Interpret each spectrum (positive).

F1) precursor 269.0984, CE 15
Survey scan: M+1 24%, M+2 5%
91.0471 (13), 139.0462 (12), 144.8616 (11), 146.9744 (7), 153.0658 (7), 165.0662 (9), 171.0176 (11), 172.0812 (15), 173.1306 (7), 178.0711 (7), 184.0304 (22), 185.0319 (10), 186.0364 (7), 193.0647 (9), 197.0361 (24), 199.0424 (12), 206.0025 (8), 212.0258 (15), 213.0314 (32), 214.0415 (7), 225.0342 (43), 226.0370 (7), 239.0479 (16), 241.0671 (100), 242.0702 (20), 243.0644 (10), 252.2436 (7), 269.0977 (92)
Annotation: [M+H]+ of C17H16OS; best candidate, uncertain: 2,4-Diethyl-thioxanthen-9-one, CCc1cc(CC)c2sc3ccccc3c(=O)c2c1. Elutes at 767 s.

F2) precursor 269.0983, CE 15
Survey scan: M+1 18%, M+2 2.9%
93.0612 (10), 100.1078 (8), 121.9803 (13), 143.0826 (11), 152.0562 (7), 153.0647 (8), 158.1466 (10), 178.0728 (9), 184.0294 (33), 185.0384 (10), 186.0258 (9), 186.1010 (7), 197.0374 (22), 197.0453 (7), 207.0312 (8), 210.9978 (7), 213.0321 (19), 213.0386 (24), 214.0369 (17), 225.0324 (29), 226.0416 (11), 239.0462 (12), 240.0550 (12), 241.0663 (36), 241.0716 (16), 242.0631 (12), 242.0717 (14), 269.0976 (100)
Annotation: [M+H]+ of C17H16OS; best candidate, uncertain: 2,4-Diethyl-thioxanthen-9-one, CCc1cc(CC)c2sc3ccccc3c(=O)c2c1. Some main peaks are unassigned, so the spectrum may be mixed. Elutes at 766 s.

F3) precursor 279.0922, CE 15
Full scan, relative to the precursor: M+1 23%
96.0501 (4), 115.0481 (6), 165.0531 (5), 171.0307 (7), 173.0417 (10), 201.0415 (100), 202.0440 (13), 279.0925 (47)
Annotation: [M+H]+ of C18H15OP, probably Triphenylphosphine oxide, O=P(c1ccccc1)(c1ccccc1)c1ccccc1. Some main peaks are unassigned, so the spectrum may be mixed. Elutes at 767 s.

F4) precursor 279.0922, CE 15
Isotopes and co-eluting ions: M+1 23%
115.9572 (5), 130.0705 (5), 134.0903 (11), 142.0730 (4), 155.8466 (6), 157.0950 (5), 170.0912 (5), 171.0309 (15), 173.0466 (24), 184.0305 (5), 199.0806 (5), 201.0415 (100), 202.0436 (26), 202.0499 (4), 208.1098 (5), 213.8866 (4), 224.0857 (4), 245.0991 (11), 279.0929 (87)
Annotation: Composition C18H16OP+; not identified further. Some main peaks are unassigned, so the spectrum may be mixed. Elutes at 769 s.

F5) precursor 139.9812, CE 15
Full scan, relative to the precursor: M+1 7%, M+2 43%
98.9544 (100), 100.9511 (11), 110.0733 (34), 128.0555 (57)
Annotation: Likely inorganic or metal-containing ion. This scan alone may not settle the call. Elutes at 767 s.

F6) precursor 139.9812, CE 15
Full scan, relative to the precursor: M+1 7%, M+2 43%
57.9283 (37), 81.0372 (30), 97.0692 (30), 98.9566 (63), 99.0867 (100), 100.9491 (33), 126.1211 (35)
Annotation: Likely inorganic or metal-containing ion. This scan alone may not settle the call. Elutes at 769 s.

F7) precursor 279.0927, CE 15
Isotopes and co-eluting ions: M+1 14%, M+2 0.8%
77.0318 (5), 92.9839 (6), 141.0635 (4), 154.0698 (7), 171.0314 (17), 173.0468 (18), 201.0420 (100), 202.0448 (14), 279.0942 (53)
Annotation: [M+H]+ of C18H15OP, probably Triphenylphosphine oxide, O=P(c1ccccc1)(c1ccccc1)c1ccccc1. Some main peaks are unassigned, so the spectrum may be mixed. Elutes at 766 s.

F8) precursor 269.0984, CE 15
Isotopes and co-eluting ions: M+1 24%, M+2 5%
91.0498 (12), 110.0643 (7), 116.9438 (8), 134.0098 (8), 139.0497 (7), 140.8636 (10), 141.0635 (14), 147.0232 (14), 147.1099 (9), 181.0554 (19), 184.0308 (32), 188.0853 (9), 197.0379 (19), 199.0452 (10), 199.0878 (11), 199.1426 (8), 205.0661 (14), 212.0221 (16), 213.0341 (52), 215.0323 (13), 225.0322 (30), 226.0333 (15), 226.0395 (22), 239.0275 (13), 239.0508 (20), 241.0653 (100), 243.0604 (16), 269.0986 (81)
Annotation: [M+H]+ of C17H16OS; best candidate, uncertain: 2,4-Diethyl-thioxanthen-9-one, CCc1cc(CC)c2sc3ccccc3c(=O)c2c1. Elutes at 770 s.

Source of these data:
Acquired on: Waters SYNAPT G2-S
